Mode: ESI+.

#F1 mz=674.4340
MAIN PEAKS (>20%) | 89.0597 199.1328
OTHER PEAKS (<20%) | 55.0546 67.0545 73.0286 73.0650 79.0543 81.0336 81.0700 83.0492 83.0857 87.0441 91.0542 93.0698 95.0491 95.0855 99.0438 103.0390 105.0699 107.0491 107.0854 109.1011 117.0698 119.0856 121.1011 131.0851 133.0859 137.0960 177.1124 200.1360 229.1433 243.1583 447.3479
Likely formula C31H60O14 ([M+NH4]+, ion C31H64NO14+). Retention 263 s.
Annotated peaks: 67.0545 C5H7+; 73.0286 C3H5O2+; 81.0336 C5H5O+; 87.0441 C4H7O2+; 89.0597 C4H9O2+; 109.1011 C8H13+; 199.1328 C11H19O3+; 229.1433 C12H21O4+

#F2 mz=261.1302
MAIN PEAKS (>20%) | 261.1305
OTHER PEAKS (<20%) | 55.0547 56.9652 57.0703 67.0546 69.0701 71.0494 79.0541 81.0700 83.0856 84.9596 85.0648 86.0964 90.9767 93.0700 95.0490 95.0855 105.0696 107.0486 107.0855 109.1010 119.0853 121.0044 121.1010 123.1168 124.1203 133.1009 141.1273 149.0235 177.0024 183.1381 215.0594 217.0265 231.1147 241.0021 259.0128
Tentatively pentaethylene glycol, OCCOCCOCCOCCOCCO (C10H22O6, [M+Na]+). Another ion of the same compound would help confirm this. Retention 263 s.
Annotated peaks: 55.0547 C4H7+; 57.0703 C4H9+; 67.0546 C5H7+; 69.0701 C5H9+; 71.0494 C4H7O+; 81.0700 C6H9+; 83.0856 C6H11+; 85.0648 C5H9O+; 95.0490 C6H7O+; 95.0855 C7H11+; 109.1010 C8H13+; 119.0853 C9H11+; 121.1010 C9H13+; 123.1168 C9H15+; 261.1305 C10H22NaO6+ (precursor)

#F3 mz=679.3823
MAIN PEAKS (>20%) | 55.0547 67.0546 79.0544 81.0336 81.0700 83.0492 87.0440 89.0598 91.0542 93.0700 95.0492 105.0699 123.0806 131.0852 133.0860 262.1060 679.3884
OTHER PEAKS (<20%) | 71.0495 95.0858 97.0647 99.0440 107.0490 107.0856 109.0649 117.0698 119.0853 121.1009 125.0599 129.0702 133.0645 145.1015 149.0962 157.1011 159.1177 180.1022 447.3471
Best ion formula, uncertain: C31H60NaO14+. Another ion of the same compound would help confirm this. Retention 263 s.
Annotated peaks: 55.0547 C4H7+; 67.0546 C5H7+; 71.0495 C4H7O+; 79.0544 C6H7+; 81.0336 C5H5O+; 81.0700 C6H9+; 83.0492 C5H7O+; 87.0440 C4H7O2+; 89.0598 C4H9O2+; 91.0542 C7H7+; 93.0700 C7H9+; 95.0492 C6H7O+; 95.0858 C7H11+; 97.0647 C6H9O+; 99.0440 C5H7O2+; 105.0699 C8H9+; 107.0490 C7H7O+; 107.0856 C8H11+; 109.0649 C7H9O+; 117.0698 C9H9+; 119.0853 C9H11+; 121.1009 C9H13+; 123.0806 C8H11O+; 125.0599 C7H9O2+; 129.0702 C10H9+; 131.0852 C10H11+; 133.0645 C9H9O+; 145.1015 C11H13+; 149.0962 C10H13O+; 157.1011 C12H13+; 159.1177 C12H15+; 447.3471 C28H47O4+; 679.3884 C31H60NaO14+ (precursor)

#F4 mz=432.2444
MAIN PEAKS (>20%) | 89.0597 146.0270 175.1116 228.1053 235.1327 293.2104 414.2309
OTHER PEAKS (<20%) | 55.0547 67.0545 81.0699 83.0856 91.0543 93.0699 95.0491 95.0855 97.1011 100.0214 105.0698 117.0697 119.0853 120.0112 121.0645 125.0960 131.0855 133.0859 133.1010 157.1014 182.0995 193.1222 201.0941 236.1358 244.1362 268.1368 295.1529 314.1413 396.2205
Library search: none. No confident formula. Small ions: 157.1014 C12H13+, 131.0855 C10H11+, 119.0853 C9H11+, 117.0697 C9H9+, 105.0698 C8H9+, 97.1011 C7H13+, 95.0855 C7H11+, 89.0597 C4H9O2+, 83.0856 C6H11+, 81.0699 C6H9+, 67.0545 C5H7+. Possible markers: 89.0597 (polyethylene glycol unit). Retention 264 s.

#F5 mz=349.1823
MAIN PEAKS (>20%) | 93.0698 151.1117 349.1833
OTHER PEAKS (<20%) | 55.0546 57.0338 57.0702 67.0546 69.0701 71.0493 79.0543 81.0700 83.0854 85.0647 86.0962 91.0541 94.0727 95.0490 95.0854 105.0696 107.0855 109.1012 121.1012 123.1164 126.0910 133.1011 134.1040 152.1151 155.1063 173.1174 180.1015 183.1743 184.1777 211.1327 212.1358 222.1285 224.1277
Tentatively heptaethylene glycol, OCCOCCOCCOCCOCCOCCOCCO (C14H30O8, [M+Na]+). Another ion of the same compound would help confirm this. Retention 264 s.
Annotated peaks: 57.0702 C4H9+; 67.0546 C5H7+; 69.0701 C5H9+; 79.0543 C6H7+; 81.0700 C6H9+; 83.0854 C6H11+; 91.0541 C7H7+; 93.0698 C7H9+; 95.0490 C6H7O+; 95.0854 C7H11+; 105.0696 C8H9+; 107.0855 C8H11+; 109.1012 C8H13+; 121.1012 C9H13+; 123.1164 C9H15+; 151.1117 C10H15O+; 173.1174 C9H17O3+; 183.1743 C12H23O+; 211.1327 C12H19O3+; 349.1833 C14H30NaO8+ (precursor)

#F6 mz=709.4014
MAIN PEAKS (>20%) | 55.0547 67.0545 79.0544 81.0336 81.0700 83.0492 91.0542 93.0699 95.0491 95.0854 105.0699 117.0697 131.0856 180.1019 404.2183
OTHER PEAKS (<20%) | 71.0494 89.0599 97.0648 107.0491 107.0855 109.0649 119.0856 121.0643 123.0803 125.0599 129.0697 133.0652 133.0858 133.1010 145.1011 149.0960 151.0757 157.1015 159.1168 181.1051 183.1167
Likely formula C32H62O15 ([M+Na]+, ion C32H62NaO15+). Retention 264 s.
Chance of each structure for C32H62O15 [M+Na]+: CCCCCCCC(=O)OCCOCCOCCOCCOCCOCCOCCOCCOCCOCCOCCOCC(=O)O (0.20); CCCCC(CC)C(=O)OCCOCCOCCOCCOCCOCCOCCOCCOCCOCCOCCOCC(=O)O (0.15); not listed (0.65)
Annotated peaks: 55.0547 C4H7+; 67.0545 C5H7+; 71.0494 C4H7O+; 79.0544 C6H7+; 81.0336 C5H5O+; 81.0700 C6H9+; 83.0492 C5H7O+; 89.0599 C4H9O2+; 91.0542 C7H7+; 93.0699 C7H9+; 95.0491 C6H7O+; 95.0854 C7H11+; 97.0648 C6H9O+; 105.0699 C8H9+; 107.0491 C7H7O+; 107.0855 C8H11+; 109.0649 C7H9O+; 117.0697 C9H9+; 119.0856 C9H11+; 121.0643 C8H9O+; 123.0803 C8H11O+; 125.0599 C7H9O2+; 129.0697 C10H9+; 131.0856 C10H11+; 133.0652 C9H9O+; 145.1011 C11H13+; 149.0960 C10H13O+; 151.0757 C9H11O2+; 157.1015 C12H13+; 159.1168 C12H15+; 183.1167 C14H15+

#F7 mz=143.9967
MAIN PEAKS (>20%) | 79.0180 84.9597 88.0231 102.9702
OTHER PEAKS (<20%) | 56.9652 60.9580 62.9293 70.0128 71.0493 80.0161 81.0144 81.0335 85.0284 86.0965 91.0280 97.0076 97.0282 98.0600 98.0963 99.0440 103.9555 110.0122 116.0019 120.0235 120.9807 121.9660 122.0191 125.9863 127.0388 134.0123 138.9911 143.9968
Likely inorganic or metal-containing ion. A better scan would help confirm this. Retention 264 s.

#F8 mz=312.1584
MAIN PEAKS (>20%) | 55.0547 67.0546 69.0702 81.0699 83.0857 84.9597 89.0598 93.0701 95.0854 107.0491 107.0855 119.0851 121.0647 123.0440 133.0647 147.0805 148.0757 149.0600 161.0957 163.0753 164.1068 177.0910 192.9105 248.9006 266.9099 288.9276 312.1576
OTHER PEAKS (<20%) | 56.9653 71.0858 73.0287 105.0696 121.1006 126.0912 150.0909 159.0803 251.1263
Likely formula C19H21NO3 ([M+H]+, ion C19H22NO3+). Retention 264 s.
Annotated peaks: 55.0547 C4H7+; 67.0546 C5H7+; 69.0702 C5H9+; 71.0858 C5H11+; 73.0287 C3H5O2+; 81.0699 C6H9+; 83.0857 C6H11+; 93.0701 C7H9+; 95.0854 C7H11+; 105.0696 C8H9+; 107.0491 C7H7O+; 107.0855 C8H11+; 119.0851 C9H11+; 121.0647 C8H9O+; 121.1006 C9H13+; 123.0440 C7H7O2+; 126.0912 C7H12NO+; 133.0647 C9H9O+; 147.0805 C10H11O+; 148.0757 C9H10NO+; 149.0600 C9H9O2+; 150.0909 C9H12NO+; 159.0803 C11H11O+; 161.0957 C11H13O+; 163.0753 C10H11O2+; 164.1068 C10H14NO+; 177.0910 C11H13O2+; 312.1576 C19H22NO3+ (precursor)

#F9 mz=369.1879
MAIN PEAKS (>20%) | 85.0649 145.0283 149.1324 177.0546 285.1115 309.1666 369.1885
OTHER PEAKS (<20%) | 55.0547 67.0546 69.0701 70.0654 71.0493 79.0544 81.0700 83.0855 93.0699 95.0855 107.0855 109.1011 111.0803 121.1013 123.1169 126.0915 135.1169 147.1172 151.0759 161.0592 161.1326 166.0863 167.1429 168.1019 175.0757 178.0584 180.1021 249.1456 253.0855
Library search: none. No confident formula. Losses from the precursor: C2H4O2 to 309.1666. Small ions: 161.1326 C12H17+, 151.0759 C9H11O2+, 149.1324 C11H17+, 147.1172 C11H15+, 135.1169 C10H15+, 126.0915 C7H12NO+, 123.1169 C9H15+, 121.1013 C9H13+, 109.1011 C8H13+, 107.0855 C8H11+, 95.0855 C7H11+, 93.0699 C7H9+, 85.0649 C5H9O+, 83.0855 C6H11+, 81.0700 C6H9+, 79.0544 C6H7+, 71.0493 C4H7O+, 70.0654 C4H8N+, 69.0701 C5H9+, 67.0546 C5H7+, 55.0547 C4H7+. Retention 265 s.

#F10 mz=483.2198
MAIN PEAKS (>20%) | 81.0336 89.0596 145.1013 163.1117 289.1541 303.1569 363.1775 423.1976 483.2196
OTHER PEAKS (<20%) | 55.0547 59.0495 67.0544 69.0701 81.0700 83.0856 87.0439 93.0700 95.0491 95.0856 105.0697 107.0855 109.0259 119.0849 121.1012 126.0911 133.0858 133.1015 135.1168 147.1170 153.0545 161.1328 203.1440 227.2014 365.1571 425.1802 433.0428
Likely formula C22H36O10 ([M+Na]+, ion C22H36NaO10+). Retention 265 s.
Annotated peaks: 55.0547 C4H7+; 59.0495 C3H7O+; 67.0544 C5H7+; 69.0701 C5H9+; 81.0336 C5H5O+; 81.0700 C6H9+; 83.0856 C6H11+; 87.0439 C4H7O2+; 89.0596 C4H9O2+; 93.0700 C7H9+; 95.0491 C6H7O+; 95.0856 C7H11+; 105.0697 C8H9+; 107.0855 C8H11+; 109.0259 C4H6NaO2+; 119.0849 C9H11+; 121.1012 C9H13+; 135.1168 C10H15+; 145.1013 C11H13+; 147.1170 C11H15+; 153.0545 C8H9O3+; 161.1328 C12H17+; 163.1117 C11H15O+; 203.1440 C14H19O+; 227.2014 C14H27O2+; 303.1569 C16H24NaO4+; 363.1775 C18H28NaO6+; 365.1571 C17H26NaO7+; 423.1976 C20H32NaO8+ (C2H4O2 lost); 483.2196 C22H36NaO10+ (precursor)

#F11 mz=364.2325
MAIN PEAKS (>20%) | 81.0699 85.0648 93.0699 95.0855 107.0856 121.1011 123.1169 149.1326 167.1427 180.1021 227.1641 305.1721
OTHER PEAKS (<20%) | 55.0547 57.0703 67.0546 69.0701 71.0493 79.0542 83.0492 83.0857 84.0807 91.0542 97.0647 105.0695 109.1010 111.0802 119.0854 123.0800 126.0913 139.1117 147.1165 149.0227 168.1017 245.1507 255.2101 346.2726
Best ion formula, uncertain: C17H34NO7+. Retention 265 s.
Annotated peaks: 55.0547 C4H7+; 57.0703 C4H9+; 67.0546 C5H7+; 69.0701 C5H9+; 71.0493 C4H7O+; 79.0542 C6H7+; 81.0699 C6H9+; 83.0492 C5H7O+; 83.0857 C6H11+; 85.0648 C5H9O+; 91.0542 C7H7+; 93.0699 C7H9+; 95.0855 C7H11+; 97.0647 C6H9O+; 105.0695 C8H9+; 107.0856 C8H11+; 109.1010 C8H13+; 111.0802 C7H11O+; 119.0854 C9H11+; 121.1011 C9H13+; 123.0800 C8H11O+; 123.1169 C9H15+; 139.1117 C9H15O+; 147.1165 C11H15+; 149.0227 C8H5O3+; 149.1326 C11H17+; 167.1427 C11H19O+; 168.1017 C9H14NO2+; 180.1021 C10H14NO2+; 227.1641 C13H23O3+

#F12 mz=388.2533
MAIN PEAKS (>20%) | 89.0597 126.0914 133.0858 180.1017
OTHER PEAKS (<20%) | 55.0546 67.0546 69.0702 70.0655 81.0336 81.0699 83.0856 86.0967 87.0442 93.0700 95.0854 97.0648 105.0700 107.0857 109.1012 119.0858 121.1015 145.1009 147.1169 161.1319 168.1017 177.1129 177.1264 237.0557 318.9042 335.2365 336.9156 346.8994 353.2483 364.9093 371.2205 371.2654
Best ion formula, uncertain: C16H38NO9+. Retention 265 s.
Annotated peaks: 55.0546 C4H7+; 69.0702 C5H9+; 81.0699 C6H9+; 83.0856 C6H11+; 87.0442 C4H7O2+; 89.0597 C4H9O2+; 93.0700 C7H9+; 95.0854 C7H11+; 105.0700 C8H9+; 107.0857 C8H11+; 119.0858 C9H11+; 145.1009 C11H13+; 147.1169 C11H15+; 177.1129 C8H17O4+; 180.1017 C10H14NO2+

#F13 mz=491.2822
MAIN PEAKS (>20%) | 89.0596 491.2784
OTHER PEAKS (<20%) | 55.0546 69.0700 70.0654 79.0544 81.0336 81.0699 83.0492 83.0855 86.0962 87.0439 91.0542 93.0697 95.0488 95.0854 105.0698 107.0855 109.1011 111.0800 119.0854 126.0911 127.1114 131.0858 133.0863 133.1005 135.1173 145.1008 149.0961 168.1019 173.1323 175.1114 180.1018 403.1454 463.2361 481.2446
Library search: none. No confident formula. Small ions: 173.1323 C13H17+, 149.0961 C10H13O+, 145.1008 C11H13+, 135.1173 C10H15+, 131.0858 C10H11+, 119.0854 C9H11+, 109.1011 C8H13+, 107.0855 C8H11+, 105.0698 C8H9+, 95.0854 C7H11+, 93.0697 C7H9+, 91.0542 C7H7+, 89.0596 C4H9O2+, 87.0439 C4H7O2+, 86.0962 C5H12N+, 83.0855 C6H11+, 83.0492 C5H7O+, 81.0699 C6H9+, 81.0336 C5H5O+, 79.0544 C6H7+, 70.0654 C4H8N+, 69.0700 C5H9+, 55.0546 C4H7+. Possible markers: 91.0542 (benzyl or tropylium), 89.0596 (polyethylene glycol unit). Retention 266 s.

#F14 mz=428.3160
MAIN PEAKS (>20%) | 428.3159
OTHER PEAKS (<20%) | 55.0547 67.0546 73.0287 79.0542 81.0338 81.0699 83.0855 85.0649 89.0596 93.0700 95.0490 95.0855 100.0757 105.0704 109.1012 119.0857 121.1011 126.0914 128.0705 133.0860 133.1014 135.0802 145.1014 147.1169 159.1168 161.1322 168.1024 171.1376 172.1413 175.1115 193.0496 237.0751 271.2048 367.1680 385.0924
Best ion formula, uncertain: C27H42NO3+. Retention 266 s.
Annotated peaks: 55.0547 C4H7+; 67.0546 C5H7+; 73.0287 C3H5O2+; 79.0542 C6H7+; 81.0338 C5H5O+; 81.0699 C6H9+; 83.0855 C6H11+; 85.0649 C5H9O+; 93.0700 C7H9+; 95.0490 C6H7O+; 95.0855 C7H11+; 100.0757 C5H10NO+; 105.0704 C8H9+; 109.1012 C8H13+; 119.0857 C9H11+; 121.1011 C9H13+; 126.0914 C7H12NO+; 128.0705 C6H10NO2+; 135.0802 C9H11O+; 145.1014 C11H13+; 147.1169 C11H15+; 159.1168 C12H15+; 161.1322 C12H17+; 168.1024 C9H14NO2+; 171.1376 C10H19O2+; 175.1115 C12H15O+; 271.2048 C19H27O+; 428.3159 C27H42NO3+ (precursor)

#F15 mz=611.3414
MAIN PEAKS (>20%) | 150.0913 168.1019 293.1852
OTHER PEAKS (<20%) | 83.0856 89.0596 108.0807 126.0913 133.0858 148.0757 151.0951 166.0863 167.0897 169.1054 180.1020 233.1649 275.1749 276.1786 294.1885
Best ion formula, uncertain: C33H47N4O7+. Class: Tetrapyrroles and derivatives. Retention 267 s.
Annotated peaks: 108.0807 C7H10N+; 126.0913 C7H12NO+; 150.0913 C9H12NO+; 166.0863 C9H12NO2+; 168.1019 C9H14NO2+; 275.1749 C16H23N2O2+; 293.1852 C16H25N2O3+

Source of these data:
Sample origin: Homo sapiens
MS platform: Q Exactive
Study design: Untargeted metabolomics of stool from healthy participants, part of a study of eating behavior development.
Material: stool
Extract: ethanol-water (9:1)
Clinical group: healthy
Method: C18 RP-UHPLC, Q Exactive, positive mode
Dataset: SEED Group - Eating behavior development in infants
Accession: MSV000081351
